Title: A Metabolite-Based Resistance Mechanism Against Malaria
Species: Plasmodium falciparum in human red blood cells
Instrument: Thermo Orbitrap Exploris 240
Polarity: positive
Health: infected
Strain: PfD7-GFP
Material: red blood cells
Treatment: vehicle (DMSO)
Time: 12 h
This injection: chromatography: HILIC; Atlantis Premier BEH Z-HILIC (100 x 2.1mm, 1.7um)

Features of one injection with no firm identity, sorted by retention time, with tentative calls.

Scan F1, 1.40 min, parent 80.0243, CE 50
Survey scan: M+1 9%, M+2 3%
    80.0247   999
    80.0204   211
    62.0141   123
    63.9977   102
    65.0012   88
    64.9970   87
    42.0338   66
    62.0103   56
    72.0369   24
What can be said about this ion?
Ion formula C2H7OS+; adduct and structure open. What was isolated is the M+1 isotope of that ion.

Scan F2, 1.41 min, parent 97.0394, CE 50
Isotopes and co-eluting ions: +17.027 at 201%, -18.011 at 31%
    97.0396   999 (C4H5N2O+ precursor)
    69.0449   253 (C3H5N2+ (loss of CO))
    80.0526   97
Identity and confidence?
Tentative composition C4H5N2O+.

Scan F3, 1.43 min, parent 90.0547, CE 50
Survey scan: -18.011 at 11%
    44.0494   999 (C2H6N+ (loss of CH2O2))
    72.0811   179
    44.0454   170
    53.0073   170
    59.0072   160
What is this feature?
Likely formula C3H7NO2 ([M+H]+, ion C3H8NO2+).
Candidates for C3H7NO2 [M+H]+, with the chance of each: beta-Alanine, NCCC(=O)O: 0.37 | none of these: 0.63

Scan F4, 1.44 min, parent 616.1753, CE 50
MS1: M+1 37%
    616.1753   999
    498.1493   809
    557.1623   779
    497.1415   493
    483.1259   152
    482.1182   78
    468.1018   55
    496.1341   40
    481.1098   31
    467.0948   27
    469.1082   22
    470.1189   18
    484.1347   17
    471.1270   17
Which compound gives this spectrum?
Tentative formulas, best first: C24H36NNaO14P+ (100% of fragment height). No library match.

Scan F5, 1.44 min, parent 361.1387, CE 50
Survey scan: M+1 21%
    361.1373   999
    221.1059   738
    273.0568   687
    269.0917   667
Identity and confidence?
Ion formula C18H21N2O6+; adduct and structure open. A better scan would help confirm this.

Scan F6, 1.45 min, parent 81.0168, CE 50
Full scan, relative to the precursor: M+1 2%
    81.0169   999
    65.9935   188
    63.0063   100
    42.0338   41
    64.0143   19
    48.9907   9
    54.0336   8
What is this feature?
Precursor loses H2O to 63.0063. Small ions: 42.0338 C2H4N+. No confident formula. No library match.

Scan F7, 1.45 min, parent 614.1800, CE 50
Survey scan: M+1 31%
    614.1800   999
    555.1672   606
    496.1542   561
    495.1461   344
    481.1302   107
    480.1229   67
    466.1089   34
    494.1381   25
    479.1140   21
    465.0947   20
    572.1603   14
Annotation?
No confident formula. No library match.

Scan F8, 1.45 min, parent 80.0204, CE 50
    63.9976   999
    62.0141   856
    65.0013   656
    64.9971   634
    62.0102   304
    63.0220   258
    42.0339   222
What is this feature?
Precursor loses H2O to 62.0102. No confident formula. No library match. The spectrum may be mixed.

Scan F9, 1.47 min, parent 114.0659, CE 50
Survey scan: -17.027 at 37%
    114.0658   999 (C4H8N3O+ precursor)
    44.0494   872 (C2H6N+ (loss of C2H2N2O))
    86.0712   67 (C3H8N3+ (loss of CO))
What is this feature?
[M+H]+ of C4H7N3O, probably Creatinine, CN1CC(=O)NC1=N.
Candidates for C4H7N3O [M+H]+, with the chance of each: Creatinine, CN1CC(=O)NC1=N: 0.85 | none of these: 0.15

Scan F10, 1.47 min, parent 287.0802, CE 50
    177.0672   999 (C7H14O3P+ (loss of C2H7O3P))
    97.0052   593 (CH6O3P+ (loss of C8H15O3P))
    180.0810   551
    81.0700   413 (C6H9+)
    99.0809   270 (C6H11O+ (loss of C3H10O5P2))
    268.7543   170
    72.0973   165
Which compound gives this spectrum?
Tentative composition C9H21O6P2+.
Candidates for C9H20O6P2 [M+H]+, with the chance of each: CCC1(COP(C)(=O)OC)COP(C)(=O)OC1: 0.37 | none of these: 0.63

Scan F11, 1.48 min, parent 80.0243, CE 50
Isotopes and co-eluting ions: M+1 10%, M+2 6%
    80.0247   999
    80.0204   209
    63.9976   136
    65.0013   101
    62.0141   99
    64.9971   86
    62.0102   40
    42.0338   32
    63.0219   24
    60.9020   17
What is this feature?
Ion formula C2H7OS+; adduct and structure open. What was isolated is the M+1 isotope of that ion.

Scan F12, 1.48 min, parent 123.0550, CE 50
    123.0552   999 (C6H7N2O+ precursor)
    80.0493   221 (C5H6N+ (loss of HNCO))
    78.0335   35 (C5H4N+ (loss of CH3NO))
    96.0440   27 (C5H6NO+ (loss of HCN))
    76.0942   17
    63.0244   16
Annotation?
Likely Nicotinamide, NC(=O)c1cccnc1 or a close isomer (C6H6N2O, [M+H]+).
Candidates for C6H6N2O [M+H]+, with the chance of each: Nicotinamide, NC(=O)c1cccnc1: 0.44 | none of these: 0.56

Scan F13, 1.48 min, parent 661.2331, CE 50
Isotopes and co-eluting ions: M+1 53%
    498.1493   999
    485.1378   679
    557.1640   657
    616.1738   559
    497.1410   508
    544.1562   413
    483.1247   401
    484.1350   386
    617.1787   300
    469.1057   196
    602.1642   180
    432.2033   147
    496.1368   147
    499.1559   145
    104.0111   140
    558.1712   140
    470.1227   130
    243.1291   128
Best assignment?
Tentative formulas, best first: C37H36F3N2O4S+ (87% of fragment height). If right, neutral C37H35F3N2O4S, [M+H]+. Under C37H36F3N2O4S+: fragments: 616.1738 C35H29F3NO4S+, 558.1712 C33H27F3NO2S+, 544.1562 C32H25F3NO2S+, 484.1350 C29H20F2NO4+, 469.1057 C29H19F2O2S+. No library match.

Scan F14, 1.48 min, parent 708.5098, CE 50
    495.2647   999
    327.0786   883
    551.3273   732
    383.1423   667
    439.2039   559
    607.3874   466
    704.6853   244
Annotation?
Tentative formulas, best first: C44H71NO4P+ (79% of fragment height). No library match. The spectrum may be mixed.

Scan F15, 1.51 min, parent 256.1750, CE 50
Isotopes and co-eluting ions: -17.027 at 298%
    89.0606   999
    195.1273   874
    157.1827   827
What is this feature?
Ion formula C10H26NO6+; adduct and structure open. Another ion of the same compound would help confirm this.

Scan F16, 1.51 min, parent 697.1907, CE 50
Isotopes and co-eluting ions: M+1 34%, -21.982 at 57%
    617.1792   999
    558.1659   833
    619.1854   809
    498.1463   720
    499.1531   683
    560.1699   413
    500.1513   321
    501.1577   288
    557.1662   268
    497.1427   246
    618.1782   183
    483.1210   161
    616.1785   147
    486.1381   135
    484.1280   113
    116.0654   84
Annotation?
No confident formula. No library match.

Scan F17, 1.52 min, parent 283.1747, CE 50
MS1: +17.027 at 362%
    89.0599   999 (C4H9O2+ (loss of C8H18O5))
    212.9815   483
    208.1295   445
    50.9898   438
    256.1332   433
What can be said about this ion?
[M+H]+ of C12H26O7; a weak lead is Hexaethylene glycol, OCCOCCOCCOCCOCCOCCO or something close to it.
Candidates for C12H26O7 [M+H]+, with the chance of each: Hexaethylene glycol, OCCOCCOCCOCCOCCOCCO: 0.43 | none of these: 0.57

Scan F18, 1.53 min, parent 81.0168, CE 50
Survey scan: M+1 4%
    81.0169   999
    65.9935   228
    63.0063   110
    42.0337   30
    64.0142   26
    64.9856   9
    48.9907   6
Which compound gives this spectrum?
Precursor loses H2O to 63.0063. Small ions: 42.0337 C2H4N+. No confident formula. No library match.

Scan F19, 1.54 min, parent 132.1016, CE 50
    86.0962   999 (C5H12N+ (loss of CH2O2))
    69.0699   124 (C5H9+ (loss of CH5NO2))
    44.0495   108 (C2H6N+ (loss of C4H8O2))
    86.0603   61 (C4H8NO+ (loss of C2H6O))
    54.9934   56
    68.0373   46
Which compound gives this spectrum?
Likely Leucine, CC(C)CC(N)C(=O)O or a close isomer (C6H13NO2, [M+H]+). Class: Carboxylic acids and derivatives.
Candidates for C6H13NO2 [M+H]+, with the chance of each: Leucine, CC(C)CC(N)C(=O)O: 0.82 | none of these: 0.18

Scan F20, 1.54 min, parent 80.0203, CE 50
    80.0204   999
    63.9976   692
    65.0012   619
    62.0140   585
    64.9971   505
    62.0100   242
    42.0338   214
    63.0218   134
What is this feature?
Precursor loses H2O to 62.0100. No confident formula. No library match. The spectrum may be mixed.

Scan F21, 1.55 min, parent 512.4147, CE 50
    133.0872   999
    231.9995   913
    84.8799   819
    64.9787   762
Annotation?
Likely formula C26H54O8 ([M+NH4]+, ion C26H58NO8+).

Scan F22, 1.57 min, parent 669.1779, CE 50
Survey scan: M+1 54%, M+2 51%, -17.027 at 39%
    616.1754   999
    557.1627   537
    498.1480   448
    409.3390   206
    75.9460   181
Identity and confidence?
Tentative formulas, best first: C31H34NaO15+ (73% of fragment height); C26H38O18P+ (73% of fragment height). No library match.
